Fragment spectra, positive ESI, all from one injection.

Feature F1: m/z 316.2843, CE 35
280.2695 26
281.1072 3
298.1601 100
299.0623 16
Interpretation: Tentative composition C18H38NO3+. Some main peaks are unassigned, so the spectrum may be mixed. The spectrum may be mixed. RT 75.4 min.

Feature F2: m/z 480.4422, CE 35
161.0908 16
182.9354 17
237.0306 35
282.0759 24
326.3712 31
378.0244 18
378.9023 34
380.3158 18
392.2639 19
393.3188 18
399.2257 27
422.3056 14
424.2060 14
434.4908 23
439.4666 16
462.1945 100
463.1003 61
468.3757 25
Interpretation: No annotation. The spectrum may be mixed. RT 75.4 min.

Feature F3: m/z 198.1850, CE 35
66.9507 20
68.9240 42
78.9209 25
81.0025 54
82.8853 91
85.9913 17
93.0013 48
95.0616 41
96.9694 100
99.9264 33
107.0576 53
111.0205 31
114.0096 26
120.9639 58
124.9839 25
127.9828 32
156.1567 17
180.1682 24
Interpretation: Tentative composition C12H24NO+. Some main peaks are unassigned, so the spectrum may be mixed. The spectrum may be mixed. RT 75.6 min.

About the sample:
MS platform: LTQ-FT (Thermo Fisher Scientific)
This injection: blank injection
Title: LC-MS analysis of parsley
Accession: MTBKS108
